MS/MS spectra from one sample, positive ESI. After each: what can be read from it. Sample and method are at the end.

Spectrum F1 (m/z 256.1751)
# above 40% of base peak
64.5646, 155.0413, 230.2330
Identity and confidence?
The ion is C10H26NO6+. Another ion of the same compound would help confirm this. Elutes at 10.7 min. Collision energy 50.

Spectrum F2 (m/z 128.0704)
# above 40% of base peak
82.0652 [C5H8N+ (CH2O2 lost)], 128.0700 [precursor]
# 10-40%
41.3570, 61.8002
What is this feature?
Ion C6H10NO2+, likely [M+H]+ of C6H9NO2; structure open. A better scan would help confirm this. Elutes at 10.7 min. Collision energy 50.
Chance of each structure for C6H9NO2 [M+H]+: 0.14 4-Methylene-proline, C=C1CNC(C(=O)O)C1; 0.09 2,3,4,5-tetrahydropyridine-2-carboxylic acid, O=C(O)C1CCCC=N1; 0.03 4-methyl-2-pyrroline-5-carboxylic acid, CC1C=CNC1C(=O)O; 0.74 not listed

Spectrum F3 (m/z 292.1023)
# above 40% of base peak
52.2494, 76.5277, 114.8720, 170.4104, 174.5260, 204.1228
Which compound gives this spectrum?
The ion is C11H18NO8+. Another ion of the same compound would help confirm this. Some main peaks are unassigned, so the spectrum may be mixed. Elutes at 10.7 min. Collision energy 50.

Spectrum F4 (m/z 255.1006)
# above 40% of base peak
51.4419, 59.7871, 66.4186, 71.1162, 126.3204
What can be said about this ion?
Best ion formula, uncertain: C8H19N2O5S+. A better scan would help confirm this. Some main peaks are unassigned, so the spectrum may be mixed. Elutes at 10.7 min. Collision energy 50.

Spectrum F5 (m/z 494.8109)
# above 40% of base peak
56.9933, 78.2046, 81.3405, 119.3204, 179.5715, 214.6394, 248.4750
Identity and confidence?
Reads as inorganic or metal-containing ion. A better scan would help confirm this. Elutes at 10.7 min. Collision energy 50.

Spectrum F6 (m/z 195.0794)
# above 40% of base peak
45.0335 [C2H5O+], 195.0788 [precursor]
# 10-40%
70.0650 [C4H8N+], 87.0919 [C4H11N2+ (*N1CCNCC1)], 89.0600 [C4H9O2+], 99.0919 [C5H11N2+ (*CN1CCNCC1)], 135.0435, 152.0377 [C4H10NO3S+ (C2H5N lost)]
Identity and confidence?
Likely 2-piperazin-1-ylethanesulfonic acid, O=S(=O)(O)CCN1CCNCC1 (C6H14N2O3S, [M+H]+). Class: Diazinanes. The spectrum may be mixed. Elutes at 10.7 min. Collision energy 50.
Chance of each structure for C6H14N2O3S [M+H]+: 0.75 2-piperazin-1-ylethanesulfonic acid, O=S(=O)(O)CCN1CCNCC1; 0.25 not listed

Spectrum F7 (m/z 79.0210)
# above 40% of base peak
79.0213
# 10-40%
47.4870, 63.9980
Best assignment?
Likely Dimethyl sulfoxide, C[S+](C)[O-] (C2H6OS, [M+H]+). A better scan would help confirm this. Elutes at 10.7 min. Collision energy 50.
Chance of each structure for C2H6OS [M+H]+: 0.84 Dimethyl sulfoxide, C[S+](C)[O-]; 0.16 not listed

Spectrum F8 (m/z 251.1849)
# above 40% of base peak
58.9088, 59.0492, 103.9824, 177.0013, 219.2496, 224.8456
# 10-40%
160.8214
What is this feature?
Best ion formula, uncertain: C12H27O5+. A better scan would help confirm this. Some main peaks are unassigned, so the spectrum may be mixed. Elutes at 10.7 min. Collision energy 50.

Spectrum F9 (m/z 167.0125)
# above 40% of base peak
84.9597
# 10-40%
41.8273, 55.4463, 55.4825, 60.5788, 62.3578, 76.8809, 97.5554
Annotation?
Reads as inorganic or metal-containing ion. A better scan would help confirm this. Elutes at 10.7 min. Collision energy 50.

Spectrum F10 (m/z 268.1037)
# above 40% of base peak
136.0615 [C5H6N5+]
# 10-40%
135.9849, 218.0574, 221.0060
# below 10%
130.9863, 171.0476, 228.7892
Best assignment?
Best ion formula, uncertain: C10H14N5O4+. Elutes at 10.7 min. Collision energy 50.
Chance of each structure for C10H13N5O4 [M+H]+: 0.11 2-(hydroxymethyl)-5-(2-imino-1H-purin-9-yl)oxolane-3,4-diol, N=c1nc2c(c[nH]1)ncn2C1OC(CO)C(O)C1O; 0.89 not listed

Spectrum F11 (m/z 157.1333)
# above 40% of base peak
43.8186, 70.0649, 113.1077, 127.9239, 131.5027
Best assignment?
Ion C8H17N2O+, likely [M+H]+ of C8H16N2O; structure open. Some main peaks are unassigned, so the spectrum may be mixed. Elutes at 10.7 min. Collision energy 50.

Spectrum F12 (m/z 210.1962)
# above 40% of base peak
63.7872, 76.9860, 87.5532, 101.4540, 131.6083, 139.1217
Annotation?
The ion is C12H24N3+. A better scan would help confirm this. Some main peaks are unassigned, so the spectrum may be mixed. Elutes at 10.7 min. Collision energy 50.

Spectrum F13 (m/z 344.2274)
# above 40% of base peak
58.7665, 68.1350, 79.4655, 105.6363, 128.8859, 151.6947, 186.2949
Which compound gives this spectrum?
Best ion formula, uncertain: C14H34NO8+. A better scan would help confirm this. Some main peaks are unassigned, so the spectrum may be mixed. Elutes at 10.7 min. Collision energy 50.

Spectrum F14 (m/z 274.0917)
# above 40% of base peak
121.0284 [C7H5O2+]
# 10-40%
60.0443 [C2H6NO+], 65.0386 [C5H5+], 95.9956, 125.0227 [C6H5O3+], 150.0551 [C8H8NO2+], 151.0395 [C8H7O3+], 167.0343 [C8H7O4+], 197.0447 [C9H9O5+ (C2H7NO2 lost)]
What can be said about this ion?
Likely 5-N-Acetyl-2-deoxy-2,3-didehydro-neuraminic acid, CC(=O)NC1C(O)C=C(C(=O)O)OC1C(O)C(O)CO (C11H17NO8, [M+H-H2O]+). Class: Carboxylic acids and derivatives. Elutes at 10.8 min. Collision energy 50.
Chance of each structure for C11H17NO8 [M+H-H2O]+: 0.71 5-N-Acetyl-2-deoxy-2,3-didehydro-neuraminic acid, CC(=O)NC1C(O)C=C(C(=O)O)OC1C(O)C(O)CO; 0.04 CC(=O)NC1C2CC(O)(OC1C(O)C(O)CO)C(=O)O2; 0.25 not listed

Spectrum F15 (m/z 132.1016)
# above 40% of base peak
86.0963 [C5H12N+ (CH2O2 lost)]
# 10-40%
44.0495 [C2H6N+ (C4H8O2 lost)]
# below 10%
47.9314, 69.0700 [C5H9+ (CH5NO2 lost)], 114.9231, 132.1019 [precursor]
Best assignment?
Likely Leucine, CC(C)CC(N)C(=O)O or a close isomer (C6H13NO2, [M+H]+). Class: Carboxylic acids and derivatives. Elutes at 10.8 min. Collision energy 50.
Chance of each structure for C6H13NO2 [M+H]+: 0.82 Leucine, CC(C)CC(N)C(=O)O; 0.18 not listed

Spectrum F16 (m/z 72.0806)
# above 40% of base peak
72.0808 [precursor]
# 10-40%
44.0495 [C2H6N+ (C2H4 lost)], 55.0542 [C4H7+ (NH3 lost)]
# below 10%
43.2555, 57.0571
Best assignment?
Ion C4H10N+, likely [M+H]+ of C4H9N; structure open. Elutes at 10.8 min. Collision energy 50.
Chance of each structure: 0.21 Pyrrolidine, C1CCNC1 as [M+H]+; 0.05 1-amino-2-methylpropan-2-ol, CC(C)(O)CN as [M+H-H2O]+; 0.74 not listed

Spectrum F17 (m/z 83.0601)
# above 40% of base peak
42.0338 [C2H4N+ (C2H3N lost)]
# 10-40%
83.0604 [precursor]
# below 10%
49.6704, 64.5441, 64.9774
Identity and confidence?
The ion is C4H7N2+. A better scan would help confirm this. Elutes at 10.8 min. Collision energy 50.

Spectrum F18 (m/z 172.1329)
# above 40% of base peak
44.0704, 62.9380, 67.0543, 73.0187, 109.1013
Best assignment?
The ion is C9H18NO2+. Some main peaks are unassigned, so the spectrum may be mixed. Elutes at 10.8 min. Collision energy 50.

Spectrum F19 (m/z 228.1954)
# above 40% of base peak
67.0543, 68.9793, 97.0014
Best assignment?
The ion is C13H26NO2+. Some main peaks are unassigned, so the spectrum may be mixed. Elutes at 10.8 min. Collision energy 50.

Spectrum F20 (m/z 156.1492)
# above 40% of base peak
70.0653 [C4H8N+ (C4H10N2 lost)], 113.1076 [C6H13N2+ (C2H5N lost)]
# 10-40%
72.8991, 89.0315
Identity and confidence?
Ion C8H18N3+, likely [M+H]+ of C8H17N3; structure open. Elutes at 10.8 min. Collision energy 50.

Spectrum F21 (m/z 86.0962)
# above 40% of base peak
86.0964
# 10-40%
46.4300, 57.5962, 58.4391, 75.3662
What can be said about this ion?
The ion is C5H12N+. A better scan would help confirm this. Elutes at 10.8 min. Collision energy 50.

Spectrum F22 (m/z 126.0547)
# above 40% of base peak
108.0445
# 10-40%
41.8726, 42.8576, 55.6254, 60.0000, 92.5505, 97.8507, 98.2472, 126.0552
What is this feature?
The ion is C6H8NO2+. A better scan would help confirm this. The spectrum may be mixed. Elutes at 10.8 min. Collision energy 50.

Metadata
Source: Homo sapiens (uninfected)
Acquired on: Thermo Orbitrap Exploris 240
Health: uninfected
Material: red blood cells
Time: 8 h
Dose: 41 µM
Sample: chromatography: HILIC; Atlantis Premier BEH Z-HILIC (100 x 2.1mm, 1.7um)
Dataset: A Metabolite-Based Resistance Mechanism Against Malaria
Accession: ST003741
